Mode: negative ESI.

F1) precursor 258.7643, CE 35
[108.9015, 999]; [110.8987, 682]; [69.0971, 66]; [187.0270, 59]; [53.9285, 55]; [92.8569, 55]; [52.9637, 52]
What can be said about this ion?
Reads as inorganic or metal-containing ion. Retention time: 1.7 min.

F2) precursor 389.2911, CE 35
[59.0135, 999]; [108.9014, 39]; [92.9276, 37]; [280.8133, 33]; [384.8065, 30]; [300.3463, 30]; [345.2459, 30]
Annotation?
Tentative composition C21H41O6-. Retention time: 1.7 min.

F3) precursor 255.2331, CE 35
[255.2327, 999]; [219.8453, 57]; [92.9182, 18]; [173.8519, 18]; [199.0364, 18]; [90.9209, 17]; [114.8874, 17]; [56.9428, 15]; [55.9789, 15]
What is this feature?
Tentative composition C16H31O2-. Retention time: 1.7 min.

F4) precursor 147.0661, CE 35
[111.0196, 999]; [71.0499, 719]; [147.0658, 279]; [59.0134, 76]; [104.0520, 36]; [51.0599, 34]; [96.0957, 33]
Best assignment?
The ion is C6H11O4-. A better scan would help confirm this. Some main peaks are unassigned, so the spectrum may be mixed. Retention time: 1.7 min.

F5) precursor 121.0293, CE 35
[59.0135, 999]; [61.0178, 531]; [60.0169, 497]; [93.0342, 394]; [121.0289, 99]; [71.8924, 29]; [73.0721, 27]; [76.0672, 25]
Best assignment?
Precursor loses CO to 93.0342. C7H5O2-; most likely C7H6O2 as [M-H]-. No structure assigned. Retention time: 1.7 min.

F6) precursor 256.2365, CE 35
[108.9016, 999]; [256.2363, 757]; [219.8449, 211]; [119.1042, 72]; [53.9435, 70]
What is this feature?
Tentative composition C16H31O2-. The selected precursor is its M+1 isotope peak. Retention time: 1.7 min.

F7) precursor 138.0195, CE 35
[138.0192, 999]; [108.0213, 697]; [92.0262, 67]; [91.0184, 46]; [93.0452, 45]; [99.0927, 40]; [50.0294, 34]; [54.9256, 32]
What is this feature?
C6H4NO3-; most likely C6H5NO3 as [M-H]-. No structure assigned. Retention time: 1.7 min.

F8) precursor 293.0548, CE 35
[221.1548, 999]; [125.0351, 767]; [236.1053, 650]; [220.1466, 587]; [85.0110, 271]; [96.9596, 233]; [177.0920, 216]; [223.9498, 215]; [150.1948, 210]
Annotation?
Tentative composition C10H14ClN2O6-. A better scan would help confirm this. Some main peaks are unassigned, so the spectrum may be mixed. Retention time: 1.7 min.

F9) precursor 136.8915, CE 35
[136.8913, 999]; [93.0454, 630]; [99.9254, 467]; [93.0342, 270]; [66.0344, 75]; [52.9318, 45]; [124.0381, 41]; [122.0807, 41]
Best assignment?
No confident match or formula. Retention time: 1.7 min.

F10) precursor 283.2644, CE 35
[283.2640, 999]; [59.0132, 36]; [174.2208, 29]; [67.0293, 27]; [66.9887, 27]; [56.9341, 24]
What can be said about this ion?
C18H35O2-; most likely C18H36O2 as [M-H]-. No structure assigned. Retention time: 1.7 min.

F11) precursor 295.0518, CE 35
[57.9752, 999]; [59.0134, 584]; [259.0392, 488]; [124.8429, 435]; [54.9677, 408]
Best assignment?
Reads as inorganic or metal-containing ion. Retention time: 1.8 min.

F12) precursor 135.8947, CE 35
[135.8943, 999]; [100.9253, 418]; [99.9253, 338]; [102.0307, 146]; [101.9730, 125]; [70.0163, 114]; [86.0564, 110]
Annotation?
Reads as inorganic or metal-containing ion. Retention time: 1.8 min.

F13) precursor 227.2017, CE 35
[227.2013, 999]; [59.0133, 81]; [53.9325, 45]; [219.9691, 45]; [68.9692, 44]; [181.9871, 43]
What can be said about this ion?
C14H27O2-; most likely C14H28O2 as [M-H]-. No structure assigned. Retention time: 1.8 min.

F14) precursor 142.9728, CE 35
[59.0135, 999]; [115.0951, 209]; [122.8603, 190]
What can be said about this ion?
Reads as inorganic or metal-containing ion. A better scan would help confirm this. The spectrum may be mixed. Retention time: 1.8 min.

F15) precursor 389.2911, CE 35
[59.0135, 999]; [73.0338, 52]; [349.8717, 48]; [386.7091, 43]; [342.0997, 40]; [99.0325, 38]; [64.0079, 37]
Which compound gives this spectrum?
Tentative composition C21H41O6-. Retention time: 1.8 min.

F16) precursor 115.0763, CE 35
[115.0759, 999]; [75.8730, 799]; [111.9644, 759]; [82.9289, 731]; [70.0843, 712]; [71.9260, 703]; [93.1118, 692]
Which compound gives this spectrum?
Tentative composition C6H11O2-. A better scan would help confirm this. Some main peaks are unassigned, so the spectrum may be mixed. Retention time: 1.8 min.

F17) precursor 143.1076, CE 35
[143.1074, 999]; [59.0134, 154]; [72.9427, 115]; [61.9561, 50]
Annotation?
C8H15O2-; most likely C8H16O2 as [M-H]-. No structure assigned. Retention time: 1.8 min.

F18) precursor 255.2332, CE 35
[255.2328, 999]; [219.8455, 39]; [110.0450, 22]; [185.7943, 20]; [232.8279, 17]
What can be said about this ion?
Tentative composition C16H31O2-. A better scan would help confirm this. Retention time: 1.8 min.

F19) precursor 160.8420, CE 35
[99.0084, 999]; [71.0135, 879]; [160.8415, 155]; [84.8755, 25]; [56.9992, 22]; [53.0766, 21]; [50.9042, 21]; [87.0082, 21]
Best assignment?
No confident match or formula. The spectrum may be mixed. Retention time: 1.8 min.

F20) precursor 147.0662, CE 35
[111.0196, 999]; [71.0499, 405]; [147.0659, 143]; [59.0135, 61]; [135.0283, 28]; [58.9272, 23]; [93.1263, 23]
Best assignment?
The ion is C6H11O4-. A better scan would help confirm this. Some main peaks are unassigned, so the spectrum may be mixed. Retention time: 1.8 min.

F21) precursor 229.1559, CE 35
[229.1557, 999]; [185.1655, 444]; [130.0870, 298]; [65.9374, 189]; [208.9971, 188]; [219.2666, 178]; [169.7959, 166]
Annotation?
Precursor loses CO2 to 185.1655. Fragment formulas: 185.1655 C10H21N2O-, 130.0870 C6H12NO2-. Tentative composition C11H21N2O3-. Retention time: 1.8 min.
Possible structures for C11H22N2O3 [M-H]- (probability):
  Valylleucine, CC(C)CC(NC(=O)C(N)C(C)C)C(=O)O, p=26%
  2-(5-aminopentanoylamino)-4-methylpentanoic acid, CC(C)CC(NC(=O)CCCCN)C(=O)O, p=17%
  something else, p=57%

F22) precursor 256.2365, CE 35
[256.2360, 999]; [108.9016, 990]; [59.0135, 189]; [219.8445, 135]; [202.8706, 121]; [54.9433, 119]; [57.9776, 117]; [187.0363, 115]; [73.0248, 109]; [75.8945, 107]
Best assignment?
Tentative composition C16H31O2-. The selected precursor is its M+1 isotope peak. Retention time: 1.8 min.

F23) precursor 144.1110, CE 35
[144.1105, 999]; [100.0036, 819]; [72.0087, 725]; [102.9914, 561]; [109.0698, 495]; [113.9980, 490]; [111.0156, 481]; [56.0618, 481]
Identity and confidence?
Tentative composition C8H15O2-. The selected precursor is its M+1 isotope peak. Retention time: 1.8 min.

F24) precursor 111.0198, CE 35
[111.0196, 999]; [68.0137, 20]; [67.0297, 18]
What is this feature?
Precursor loses HNCO to 68.0137, CO2 to 67.0297. The ion is C4H3N2O2-. A better scan would help confirm this. Retention time: 1.8 min.

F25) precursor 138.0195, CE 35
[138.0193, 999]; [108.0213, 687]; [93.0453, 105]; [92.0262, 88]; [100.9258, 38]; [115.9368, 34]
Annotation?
Tentatively 4-Nitrophenol, O=[N+]([O-])c1ccc(O)cc1 (C6H5NO3, [M-H]-). Retention time: 1.8 min.

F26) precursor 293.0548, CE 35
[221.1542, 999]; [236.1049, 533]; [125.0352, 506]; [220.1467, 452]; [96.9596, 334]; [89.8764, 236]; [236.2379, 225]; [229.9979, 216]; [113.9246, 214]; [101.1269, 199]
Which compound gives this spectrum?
The ion is C10H14ClN2O6-. A better scan would help confirm this. Some main peaks are unassigned, so the spectrum may be mixed. Retention time: 1.8 min.

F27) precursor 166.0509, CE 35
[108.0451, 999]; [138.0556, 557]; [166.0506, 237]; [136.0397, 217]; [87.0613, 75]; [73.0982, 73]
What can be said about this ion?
Precursor loses CO to 138.0556, CH2O to 136.0397. Main product ions: 138.0556 C7H8NO2-, 108.0451 C6H6NO-. Tentatively Pyridoxal, Cc1ncc(CO)c(C=O)c1O (C8H9NO3, [M-H]-). Retention time: 1.8 min.
Possible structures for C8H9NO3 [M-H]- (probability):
  Pyridoxal, Cc1ncc(CO)c(C=O)c1O, p=67%
  6-methyl-1,3-dihydrofuro[3,4-c]pyridine-3,7-diol, Cc1ncc2c(c1O)COC2O, p=7%
  3-hydroxy-5-(hydroxymethyl)-4-methylpyridine-2-carbaldehyde, Cc1c(CO)cnc(C=O)c1O, p=4%
  something else, p=22%

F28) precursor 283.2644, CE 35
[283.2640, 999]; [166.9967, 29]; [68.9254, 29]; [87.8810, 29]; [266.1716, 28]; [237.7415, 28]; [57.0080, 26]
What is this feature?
Tentative composition C18H35O2-. Retention time: 1.8 min.

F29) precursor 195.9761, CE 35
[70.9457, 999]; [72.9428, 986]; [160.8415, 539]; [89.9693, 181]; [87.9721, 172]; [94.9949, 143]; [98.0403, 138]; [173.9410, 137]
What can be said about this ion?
Reads as inorganic or metal-containing ion. Retention time: 1.8 min.

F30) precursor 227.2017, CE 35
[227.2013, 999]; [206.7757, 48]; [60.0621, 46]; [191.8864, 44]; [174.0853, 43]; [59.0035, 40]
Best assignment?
Tentative composition C14H27O2-. Retention time: 1.9 min.

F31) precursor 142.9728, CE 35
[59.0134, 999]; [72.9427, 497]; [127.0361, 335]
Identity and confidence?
Reads as inorganic or metal-containing ion. A better scan would help confirm this. The spectrum may be mixed. Retention time: 1.9 min.

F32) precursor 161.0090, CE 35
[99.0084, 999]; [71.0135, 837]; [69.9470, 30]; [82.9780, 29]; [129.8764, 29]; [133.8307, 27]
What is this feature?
Fragment formulas: 99.0084 C4H3O3-, 71.0135 C3H3O2-. C5H5O6-; most likely C5H6O6 as [M-H]-. No structure assigned. The spectrum may be mixed. Retention time: 1.9 min.
Possible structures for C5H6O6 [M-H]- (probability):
  2-Hydroxy-4-oxopentanedioic acid, O=C(O)C(=O)CC(O)C(=O)O, p=22%
  2-formyl-3-hydroxybutanedioic acid, O=CC(C(=O)O)C(O)C(=O)O, p=8%
  something else, p=70%

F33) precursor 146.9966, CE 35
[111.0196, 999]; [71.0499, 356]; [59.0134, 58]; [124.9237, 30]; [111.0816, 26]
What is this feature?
Precursor loses HCl to 111.0196. C4H4ClN2O2-; most likely C4H5ClN2O2 as [M-H]-. No structure assigned. A better scan would help confirm this. The spectrum may be mixed. Retention time: 1.9 min.

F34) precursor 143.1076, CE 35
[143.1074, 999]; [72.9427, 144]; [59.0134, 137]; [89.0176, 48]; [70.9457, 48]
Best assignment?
Tentative composition C8H15O2-. Retention time: 1.9 min.

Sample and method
Organism: Vibrio cholerae
Acquired on: Thermo Fusion Orbitrap
Material: bacterial cells
Strain: N16961 background
Method: hilic neg
Sample: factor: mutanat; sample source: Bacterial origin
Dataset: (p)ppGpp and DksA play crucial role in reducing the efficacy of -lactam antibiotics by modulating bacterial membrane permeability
